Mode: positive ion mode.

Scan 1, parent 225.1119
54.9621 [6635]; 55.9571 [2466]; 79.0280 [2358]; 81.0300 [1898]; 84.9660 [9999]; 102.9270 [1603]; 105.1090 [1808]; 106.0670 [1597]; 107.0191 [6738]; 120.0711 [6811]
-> Ion formula C12H17O4+; adduct and structure open. This scan alone may not settle the call. Much of the strong signal is not assigned to this ion. It comes off at 14.3 min.

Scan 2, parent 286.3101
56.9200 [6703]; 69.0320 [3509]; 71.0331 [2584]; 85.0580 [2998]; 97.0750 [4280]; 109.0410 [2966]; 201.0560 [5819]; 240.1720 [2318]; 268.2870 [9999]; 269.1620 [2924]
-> Best ion formula, uncertain: C18H40NO+. This scan alone may not settle the call. Much of the strong signal is not assigned to this ion. It comes off at 14.3 min.

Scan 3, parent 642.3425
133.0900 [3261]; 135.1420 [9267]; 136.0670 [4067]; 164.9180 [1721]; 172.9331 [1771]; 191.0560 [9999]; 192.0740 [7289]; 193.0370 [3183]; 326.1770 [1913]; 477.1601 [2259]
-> Ion formula C39H48NO7+; adduct and structure open. This scan alone may not settle the call. Much of the strong signal is not assigned to this ion. It comes off at 14.3 min.

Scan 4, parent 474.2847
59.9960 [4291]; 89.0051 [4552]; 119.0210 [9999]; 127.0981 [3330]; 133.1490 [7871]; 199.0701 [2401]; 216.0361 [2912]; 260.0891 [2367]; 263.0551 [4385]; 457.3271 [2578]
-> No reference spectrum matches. No formula scored well. It comes off at 14.3 min.

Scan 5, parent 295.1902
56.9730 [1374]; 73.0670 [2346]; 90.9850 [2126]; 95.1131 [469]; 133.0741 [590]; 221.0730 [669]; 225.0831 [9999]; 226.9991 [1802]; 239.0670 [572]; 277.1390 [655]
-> Reads as siloxane background ion. This scan alone may not settle the call. It comes off at 14.3 min.

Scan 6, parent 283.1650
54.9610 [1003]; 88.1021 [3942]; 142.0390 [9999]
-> Best ion formula, uncertain: C14H23N2O4+. This scan alone may not settle the call. Much of the strong signal is not assigned to this ion. It comes off at 14.3 min.

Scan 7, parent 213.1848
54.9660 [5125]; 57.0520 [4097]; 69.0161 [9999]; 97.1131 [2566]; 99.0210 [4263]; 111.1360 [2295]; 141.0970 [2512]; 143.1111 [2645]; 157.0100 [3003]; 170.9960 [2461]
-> Best ion formula, uncertain: C13H25O2+. Much of the strong signal is not assigned to this ion. It comes off at 14.3 min.

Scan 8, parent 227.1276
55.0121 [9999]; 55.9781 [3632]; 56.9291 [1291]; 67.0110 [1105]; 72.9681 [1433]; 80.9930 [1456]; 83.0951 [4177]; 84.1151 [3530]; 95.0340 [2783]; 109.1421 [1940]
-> Ion formula C12H19O4+; adduct and structure open. This scan alone may not settle the call. Much of the strong signal is not assigned to this ion. It comes off at 14.3 min.

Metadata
Organism: Homo sapiens
Instrument: Orbitrap Eclipse
Preparation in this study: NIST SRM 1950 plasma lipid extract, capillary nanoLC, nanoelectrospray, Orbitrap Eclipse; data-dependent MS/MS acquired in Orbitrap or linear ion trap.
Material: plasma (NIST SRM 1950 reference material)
Method: MS/MS in quadrupole linear ion trap
Data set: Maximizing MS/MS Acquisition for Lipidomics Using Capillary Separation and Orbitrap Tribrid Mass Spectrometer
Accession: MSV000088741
